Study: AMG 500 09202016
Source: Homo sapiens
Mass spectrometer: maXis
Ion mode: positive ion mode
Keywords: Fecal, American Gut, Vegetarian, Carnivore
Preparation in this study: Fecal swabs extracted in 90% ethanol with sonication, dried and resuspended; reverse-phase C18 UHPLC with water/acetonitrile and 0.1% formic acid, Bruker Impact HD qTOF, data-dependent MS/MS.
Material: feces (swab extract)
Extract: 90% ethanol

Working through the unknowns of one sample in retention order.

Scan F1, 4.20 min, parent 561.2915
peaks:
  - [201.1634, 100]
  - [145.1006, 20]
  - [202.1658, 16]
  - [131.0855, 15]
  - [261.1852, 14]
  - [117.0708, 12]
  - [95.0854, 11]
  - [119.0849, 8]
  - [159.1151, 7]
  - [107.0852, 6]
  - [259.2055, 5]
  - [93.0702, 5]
Low-mass fragments fit 131.0855 C10H11+, 107.0852 C8H11+, 95.0854 C7H11+. Formula: undetermined. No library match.

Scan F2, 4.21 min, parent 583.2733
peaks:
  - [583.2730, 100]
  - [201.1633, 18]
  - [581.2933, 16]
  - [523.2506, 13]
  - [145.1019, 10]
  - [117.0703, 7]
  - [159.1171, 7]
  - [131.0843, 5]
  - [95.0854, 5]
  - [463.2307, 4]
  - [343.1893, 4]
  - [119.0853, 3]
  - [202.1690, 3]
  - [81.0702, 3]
Low-mass fragments fit 159.1171 C12H15+, 119.0853 C9H11+, 117.0703 C9H9+, 95.0854 C7H11+, 81.0702 C6H9+. Formula: undetermined. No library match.

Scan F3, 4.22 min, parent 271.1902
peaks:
  - [95.0858, 100, "C7H11+"]
  - [151.1485, 68, "C11H19+"]
  - [109.1006, 51, "C8H13+"]
  - [81.0699, 35, "C6H9+"]
  - [152.1534, 8]
  - [211.1690, 5, "C13H23O2+"]
  - [96.0867, 4]
Ion C15H27O4+, likely [M+H]+ of C15H26O4; structure open. Confidence 0.88.

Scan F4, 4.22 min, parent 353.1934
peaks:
  - [353.1922, 100, "precursor"]
  - [293.1716, 31, "C15H26NaO4+"]
  - [95.0855, 14, "C7H11+"]
  - [351.2146, 9]
  - [151.1469, 7]
  - [294.1749, 5]
  - [233.1515, 4, "C13H22NaO2+"]
  - [291.1933, 3, "C16H28NaO3+"]
  - [191.1803, 2, "C14H23+"]
  - [169.1606, 2]
  - [292.1924, 2]
  - [83.0882, 1]
  - [152.1475, 1]
  - [81.0711, 1]
Best ion formula, uncertain: C17H30NaO6+. This scan alone may not settle the call. Confidence 0.88.

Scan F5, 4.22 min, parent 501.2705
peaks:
  - [201.1633, 100, "C15H21+"]
  - [145.1022, 22]
  - [159.1170, 17, "C12H15+"]
  - [95.0854, 16, "C7H11+"]
  - [117.0694, 13, "C9H9+"]
  - [131.0860, 12, "C10H11+"]
  - [105.0707, 9, "C8H9+"]
  - [119.0837, 8]
  - [133.1016, 7, "C10H13+"]
  - [433.1919, 6]
  - [121.1005, 6, "C9H13+"]
  - [143.0872, 6]
  - [202.1675, 5]
  - [81.0704, 5, "C6H9+"]
Ion C25H41O10+, likely [M+H]+ of C25H40O10; structure open. Confidence 0.79.

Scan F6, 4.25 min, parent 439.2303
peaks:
  - [439.2300, 100, "precursor"]
  - [199.1700, 61, "C12H23O2+"]
  - [299.2575, 21, "C18H35O3+"]
  - [437.2498, 21]
  - [379.2087, 15, "C19H32NaO6+"]
  - [437.2150, 13]
  - [177.1682, 10]
  - [319.1908, 8, "C19H27O4+"]
  - [79.0549, 7, "C6H7+"]
  - [377.1884, 6]
  - [115.0539, 4, "C9H7+"]
  - [380.2125, 4]
  - [200.1716, 3]
  - [185.0325, 3]
Best ion formula, uncertain: C21H36NaO8+. Confidence 0.83.

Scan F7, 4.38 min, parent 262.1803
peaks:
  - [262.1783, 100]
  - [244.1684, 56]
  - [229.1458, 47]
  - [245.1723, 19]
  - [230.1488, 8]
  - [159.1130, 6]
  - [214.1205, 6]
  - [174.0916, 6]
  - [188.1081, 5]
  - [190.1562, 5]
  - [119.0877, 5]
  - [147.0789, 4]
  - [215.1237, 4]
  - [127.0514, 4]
Formula: undetermined. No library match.

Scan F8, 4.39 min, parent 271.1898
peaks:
  - [95.0860, 100, "C7H11+"]
  - [151.1482, 48, "C11H19+"]
  - [109.1012, 32, "C8H13+"]
  - [81.0719, 14]
  - [152.1500, 7]
  - [155.0597, 5]
  - [82.0766, 4]
  - [85.0682, 4]
Ion C15H27O4+, likely [M+H]+ of C15H26O4; structure open. This scan alone may not settle the call. Confidence 0.80.

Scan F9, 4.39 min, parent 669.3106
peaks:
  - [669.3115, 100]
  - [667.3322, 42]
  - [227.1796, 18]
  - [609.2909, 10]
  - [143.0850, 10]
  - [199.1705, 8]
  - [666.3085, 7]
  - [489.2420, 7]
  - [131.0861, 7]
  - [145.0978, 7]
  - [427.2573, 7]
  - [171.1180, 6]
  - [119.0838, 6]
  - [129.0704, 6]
Best ion formula, uncertain: C31H50NaO14+. This scan alone may not settle the call.

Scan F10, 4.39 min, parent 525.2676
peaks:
  - [525.2663, 100, "precursor"]
  - [523.2854, 81]
  - [199.1696, 34, "C12H23O2+"]
  - [465.2476, 27]
  - [405.2271, 18, "C23H33O6+"]
  - [463.2677, 10, "C24H40NaO7+"]
  - [119.0853, 10, "C9H11+"]
  - [133.0874, 9]
  - [343.2266, 8, "C22H31O3+"]
  - [203.1833, 8]
  - [403.2431, 7]
  - [89.0615, 7]
  - [464.2744, 6]
  - [173.1381, 6]
Ion C25H42NaO10+, likely [M+Na]+ of C25H42O10; structure open. Another ion of the same compound would help confirm this. Confidence 0.73.

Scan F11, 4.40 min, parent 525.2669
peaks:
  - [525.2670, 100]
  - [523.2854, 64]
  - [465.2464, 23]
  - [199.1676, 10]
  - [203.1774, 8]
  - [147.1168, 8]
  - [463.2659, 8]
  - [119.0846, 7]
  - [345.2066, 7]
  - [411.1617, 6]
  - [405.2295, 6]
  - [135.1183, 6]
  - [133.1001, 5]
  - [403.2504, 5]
Best ion formula, uncertain: C25H42NaO10+. Another ion of the same compound would help confirm this.

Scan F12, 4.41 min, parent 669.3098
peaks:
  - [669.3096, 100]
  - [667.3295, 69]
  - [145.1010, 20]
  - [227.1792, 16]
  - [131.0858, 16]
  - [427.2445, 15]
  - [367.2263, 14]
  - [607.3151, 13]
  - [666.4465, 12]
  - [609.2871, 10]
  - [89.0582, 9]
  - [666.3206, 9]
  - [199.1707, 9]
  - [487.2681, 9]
Best ion formula, uncertain: C31H50NaO14+. This scan alone may not settle the call.

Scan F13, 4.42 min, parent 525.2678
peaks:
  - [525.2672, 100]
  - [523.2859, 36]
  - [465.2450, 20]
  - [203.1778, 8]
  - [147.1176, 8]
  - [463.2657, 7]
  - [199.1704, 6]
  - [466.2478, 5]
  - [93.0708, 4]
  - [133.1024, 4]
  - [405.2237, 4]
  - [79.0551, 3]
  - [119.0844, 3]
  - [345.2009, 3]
Best ion formula, uncertain: C25H42NaO10+. Another ion of the same compound would help confirm this.

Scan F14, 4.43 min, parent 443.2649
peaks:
  - [203.1787, 100, "C15H23+"]
  - [147.1167, 76, "C11H15+"]
  - [95.0851, 56, "C7H11+"]
  - [119.0860, 50, "C9H11+"]
  - [133.1012, 49, "C10H13+"]
  - [121.1009, 37, "C9H13+"]
  - [81.0697, 36, "C6H9+"]
  - [105.0694, 31, "C8H9+"]
  - [263.1996, 31, "C17H27O2+"]
  - [79.0563, 31]
  - [91.0544, 25, "C7H7+"]
  - [109.0997, 24]
  - [107.0853, 23, "C8H11+"]
  - [93.0717, 17]
Best ion formula, uncertain: C23H39O8+. Confidence 0.56.
Chance of each structure for C23H38O8 [M+H]+: 11% Cochliobolin E, CC(=O)OCC1C2C(COC3OC(CO)C(O)C(O)C3O)=C(C)C1(C)CCC2C(C)C; 89% not listed

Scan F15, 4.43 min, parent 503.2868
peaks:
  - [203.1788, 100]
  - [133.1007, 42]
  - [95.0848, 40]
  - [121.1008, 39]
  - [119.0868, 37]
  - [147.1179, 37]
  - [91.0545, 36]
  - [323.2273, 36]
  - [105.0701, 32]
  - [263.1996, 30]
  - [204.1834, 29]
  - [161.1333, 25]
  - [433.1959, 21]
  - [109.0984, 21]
Low-mass fragments fit 133.1007 C10H13+, 121.1008 C9H13+, 105.0701 C8H9+, 91.0545 C7H7+. Often a marker: 91.0545 (benzyl or tropylium); isomers are possible. Formula: undetermined. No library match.

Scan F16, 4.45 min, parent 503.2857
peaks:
  - [203.1793, 100, "C15H23+"]
  - [147.1166, 31, "C11H15+"]
  - [323.2218, 31, "C19H31O4+"]
  - [133.1014, 24, "C10H13+"]
  - [263.1982, 24]
  - [105.0697, 24, "C8H9+"]
  - [119.0857, 23, "C9H11+"]
  - [81.0702, 22, "C6H9+"]
  - [95.0869, 22]
  - [415.1863, 21]
  - [93.0700, 20, "C7H9+"]
  - [121.1001, 18]
  - [261.2190, 14]
  - [79.0556, 14]
Best ion formula, uncertain: C25H43O10+. Another ion of the same compound would help confirm this. Confidence 0.64.

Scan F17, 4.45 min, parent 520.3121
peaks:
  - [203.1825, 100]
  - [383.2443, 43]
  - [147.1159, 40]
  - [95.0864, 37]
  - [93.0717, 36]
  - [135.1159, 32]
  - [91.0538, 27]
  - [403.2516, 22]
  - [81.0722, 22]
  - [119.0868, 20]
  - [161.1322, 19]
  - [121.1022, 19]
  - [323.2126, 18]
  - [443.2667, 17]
Low-mass fragments fit 161.1322 C12H17+, 91.0538 C7H7+. Often a marker: 91.0538 (benzyl or tropylium); isomers are possible. Formula: undetermined. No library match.

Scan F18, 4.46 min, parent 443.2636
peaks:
  - [203.1788, 100, "C15H23+"]
  - [147.1162, 51, "C11H15+"]
  - [133.1013, 31, "C10H13+"]
  - [119.0850, 25, "C9H11+"]
  - [121.1020, 25, "C9H13+"]
  - [95.0856, 23, "C7H11+"]
  - [161.1321, 21, "C12H17+"]
  - [91.0551, 18, "C7H7+"]
  - [105.0703, 18, "C8H9+"]
  - [204.1829, 17]
  - [109.1003, 16, "C8H13+"]
  - [263.1982, 16]
  - [81.0703, 15, "C6H9+"]
  - [123.1174, 14, "C9H15+"]
Ion C23H39O8+, likely [M+H]+ of C23H38O8; structure open. Confidence 0.75.
Chance of each structure for C23H38O8 [M+H]+: 20% Cochliobolin E, CC(=O)OCC1C2C(COC3OC(CO)C(O)C(O)C3O)=C(C)C1(C)CCC2C(C)C; 80% not listed

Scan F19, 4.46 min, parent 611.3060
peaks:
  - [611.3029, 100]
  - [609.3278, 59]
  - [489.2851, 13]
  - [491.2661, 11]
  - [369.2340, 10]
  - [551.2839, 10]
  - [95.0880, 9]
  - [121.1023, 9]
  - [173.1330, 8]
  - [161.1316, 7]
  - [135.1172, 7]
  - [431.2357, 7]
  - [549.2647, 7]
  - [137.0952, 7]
Mass differences fit C2H4O2 to 551.2839. Low-mass fragments fit 173.1330 C13H17+, 135.1172 C10H15+. Formula: undetermined. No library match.

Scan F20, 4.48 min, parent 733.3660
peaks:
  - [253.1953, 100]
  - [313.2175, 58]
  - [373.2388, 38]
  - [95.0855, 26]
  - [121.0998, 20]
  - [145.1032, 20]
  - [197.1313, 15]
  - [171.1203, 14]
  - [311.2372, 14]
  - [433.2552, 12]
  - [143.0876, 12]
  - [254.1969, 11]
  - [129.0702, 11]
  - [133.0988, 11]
Low-mass fragments fit 129.0702 C10H9+, 95.0855 C7H11+. Formula: undetermined. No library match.

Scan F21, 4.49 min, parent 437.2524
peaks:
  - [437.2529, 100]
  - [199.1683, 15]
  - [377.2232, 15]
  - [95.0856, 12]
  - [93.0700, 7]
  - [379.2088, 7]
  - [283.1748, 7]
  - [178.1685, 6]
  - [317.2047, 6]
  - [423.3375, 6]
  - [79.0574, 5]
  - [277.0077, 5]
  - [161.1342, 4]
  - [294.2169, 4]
Low-mass fragments fit 95.0856 C7H11+, 93.0700 C7H9+. Formula: undetermined. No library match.

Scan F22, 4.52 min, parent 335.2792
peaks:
  - [195.1239, 100]
  - [89.0599, 90]
  - [133.0858, 60]
  - [85.1021, 13, "C6H13+"]
  - [107.0714, 10]
  - [151.0945, 9]
  - [177.1121, 9]
  - [141.1644, 7, "C10H21+"]
  - [196.1266, 6]
  - [134.0882, 5]
  - [335.2769, 4, "precursor"]
Ion C18H39O5+, likely [M+H]+ of C18H38O5; structure open. This scan alone may not settle the call. Confidence 0.76.
Chance of each structure for C18H38O5 [M+H]+: 10% 2-[2-[2-(2-decoxyethoxy)ethoxy]ethoxy]ethanol, CCCCCCCCCCOCCOCCOCCOCCO; 90% not listed

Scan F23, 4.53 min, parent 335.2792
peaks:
  - [195.1230, 100, "C8H19O5+"]
  - [89.0600, 98]
  - [133.0857, 79]
  - [85.1024, 24]
  - [107.0700, 16, "C4H11O3+"]
  - [151.0963, 16, "C6H15O4+"]
  - [177.1122, 15]
  - [196.1261, 14]
  - [178.1154, 6]
  - [141.1615, 6]
  - [335.2787, 6, "precursor"]
  - [134.0881, 5]
[M+H]+ of C18H38O5; a weak lead is 2-[2-[2-(2-decoxyethoxy)ethoxy]ethoxy]ethanol, CCCCCCCCCCOCCOCCOCCOCCO or something close to it. Likely class: Organooxygen compounds. Confidence 0.56.
Chance of each structure for C18H38O5 [M+H]+: 56% 2-[2-[2-(2-decoxyethoxy)ethoxy]ethoxy]ethanol, CCCCCCCCCCOCCOCCOCCOCCO; 6% 2-[2-[2-[2-(3-methylnonoxy)ethoxy]ethoxy]ethoxy]ethanol, CCCCCCC(C)CCOCCOCCOCCOCCO; 3% 2-[2-[2-[2-(2-methylnonoxy)ethoxy]ethoxy]ethoxy]ethanol, CCCCCCCC(C)COCCOCCOCCOCCO; 35% not listed

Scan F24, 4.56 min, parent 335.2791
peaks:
  - [89.0602, 100]
  - [195.1227, 83, "C8H19O5+"]
  - [133.0863, 81]
  - [151.0951, 25]
  - [177.1115, 23]
  - [85.1002, 17]
  - [134.0875, 13]
  - [196.1247, 13]
  - [90.0643, 8]
  - [141.1635, 7, "C10H21+"]
  - [185.1855, 7]
  - [107.0720, 6]
  - [335.2816, 6, "precursor"]
  - [93.0660, 6]
Ion C18H39O5+, likely [M+H]+ of C18H38O5; structure open. This scan alone may not settle the call. Confidence 0.76.
Chance of each structure for C18H38O5 [M+H]+: 10% 2-[2-[2-(2-decoxyethoxy)ethoxy]ethoxy]ethanol, CCCCCCCCCCOCCOCCOCCOCCO; 90% not listed

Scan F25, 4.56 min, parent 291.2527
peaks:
  - [89.0590, 100]
  - [151.0959, 57, "C6H15O4+"]
  - [85.1009, 27, "C6H13+"]
  - [133.0834, 22]
  - [152.0976, 17]
  - [107.0665, 11]
  - [99.1154, 7]
  - [289.2941, 7]
  - [109.1039, 7]
  - [236.1768, 7]
  - [235.2236, 6]
  - [153.1260, 5]
  - [165.0716, 5]
  - [202.1068, 5]
Ion C16H35O4+, likely [M+H]+ of C16H34O4; structure open. Likely class: Organooxygen compounds. This scan alone may not settle the call. Confidence 0.86.
Chance of each structure for C16H34O4 [M+H]+: 35% 2-[2-(2-decoxyethoxy)ethoxy]ethanol, CCCCCCCCCCOCCOCCOCCO; 4% 2-[2-[2-(7-methylnonoxy)ethoxy]ethoxy]ethanol, CCC(C)CCCCCCOCCOCCOCCO; 3% 2-[2-[2-(3-methylnonoxy)ethoxy]ethoxy]ethanol, CCCCCCC(C)CCOCCOCCOCCO; 3% 2-[2-[2-(4-methylnonoxy)ethoxy]ethoxy]ethanol, CCCCCC(C)CCCOCCOCCOCCO; 55% not listed

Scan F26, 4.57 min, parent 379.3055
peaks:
  - [89.0596, 100, "C4H9O2+"]
  - [133.0866, 58, "C6H13O3+"]
  - [239.1484, 23, "C10H23O6+"]
  - [85.1015, 21, "C6H13+"]
  - [379.3071, 18, "precursor"]
  - [99.1188, 14]
  - [177.1135, 13]
  - [195.1217, 10]
  - [90.0622, 8]
  - [141.1679, 7]
  - [151.0970, 7, "C6H15O4+"]
  - [259.1697, 7]
  - [240.1542, 7]
  - [185.1853, 6]
Ion C20H43O6+, likely [M+H]+ of C20H42O6; structure open. This scan alone may not settle the call. Confidence 0.79.
Chance of each structure for C20H42O6 [M+H]+: 28% 2-[2-[2-[2-(2-decoxyethoxy)ethoxy]ethoxy]ethoxy]ethanol, CCCCCCCCCCOCCOCCOCCOCCOCCO; 5% CCCCCCC(C)CCOCCOCCOCCOCCOCCO; 4% CCCC(C)CCCCCOCCOCCOCCOCCOCCO; 4% CCCCCCCC(C)COCCOCCOCCOCCOCCO; 3% CC(C)CCCCCCCOCCOCCOCCOCCOCCO; 56% not listed

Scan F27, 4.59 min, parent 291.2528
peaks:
  - [89.0600, 100]
  - [151.0967, 33, "C6H15O4+"]
  - [85.1022, 21]
  - [90.0645, 12]
  - [107.0680, 11]
  - [141.1634, 9, "C10H21+"]
  - [133.0859, 9]
  - [291.2553, 6, "precursor"]
  - [219.1082, 5]
  - [143.0721, 4]
Ion C16H35O4+, likely [M+H]+ of C16H34O4; structure open. Likely class: Organooxygen compounds. This scan alone may not settle the call. Confidence 0.86.
Chance of each structure for C16H34O4 [M+H]+: 35% 2-[2-(2-decoxyethoxy)ethoxy]ethanol, CCCCCCCCCCOCCOCCOCCO; 4% 2-[2-[2-(7-methylnonoxy)ethoxy]ethoxy]ethanol, CCC(C)CCCCCCOCCOCCOCCO; 3% 2-[2-[2-(3-methylnonoxy)ethoxy]ethoxy]ethanol, CCCCCCC(C)CCOCCOCCOCCO; 3% 2-[2-[2-(4-methylnonoxy)ethoxy]ethoxy]ethanol, CCCCCC(C)CCCOCCOCCOCCO; 55% not listed

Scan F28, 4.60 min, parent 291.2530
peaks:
  - [89.0601, 100]
  - [151.0953, 63]
  - [85.1009, 40, "C6H13+"]
  - [133.0844, 33]
  - [107.0714, 16]
  - [99.1163, 13, "C7H15+"]
  - [141.1705, 9]
  - [87.0453, 5]
  - [152.0992, 5]
  - [167.0343, 5]
  - [195.0223, 5]
  - [86.1041, 4]
  - [97.1009, 4, "C7H13+"]
  - [192.0892, 4]
Ion C16H35O4+, likely [M+H]+ of C16H34O4; structure open. Likely class: Organooxygen compounds. This scan alone may not settle the call. Confidence 0.86.
Chance of each structure for C16H34O4 [M+H]+: 35% 2-[2-(2-decoxyethoxy)ethoxy]ethanol, CCCCCCCCCCOCCOCCOCCO; 4% 2-[2-[2-(7-methylnonoxy)ethoxy]ethoxy]ethanol, CCC(C)CCCCCCOCCOCCOCCO; 3% 2-[2-[2-(3-methylnonoxy)ethoxy]ethoxy]ethanol, CCCCCCC(C)CCOCCOCCOCCO; 3% 2-[2-[2-(4-methylnonoxy)ethoxy]ethoxy]ethanol, CCCCCC(C)CCCOCCOCCOCCO; 55% not listed

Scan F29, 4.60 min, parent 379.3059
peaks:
  - [89.0601, 100, "C4H9O2+"]
  - [133.0849, 43]
  - [85.1019, 26, "C6H13+"]
  - [239.1514, 22]
  - [141.1611, 16]
  - [379.3110, 12]
  - [185.1926, 11]
  - [319.1875, 11]
  - [377.2287, 10]
  - [177.1128, 10, "C8H17O4+"]
  - [107.0693, 8]
  - [151.0962, 8, "C6H15O4+"]
  - [99.1178, 8, "C7H15+"]
  - [83.0882, 8]
Ion C20H43O6+, likely [M+H]+ of C20H42O6; structure open. This scan alone may not settle the call. Confidence 0.79.
Chance of each structure for C20H42O6 [M+H]+: 28% 2-[2-[2-[2-(2-decoxyethoxy)ethoxy]ethoxy]ethoxy]ethanol, CCCCCCCCCCOCCOCCOCCOCCOCCO; 5% CCCCCCC(C)CCOCCOCCOCCOCCOCCO; 4% CCCC(C)CCCCCOCCOCCOCCOCCOCCO; 4% CCCCCCCC(C)COCCOCCOCCOCCOCCO; 3% CC(C)CCCCCCCOCCOCCOCCOCCOCCO; 56% not listed
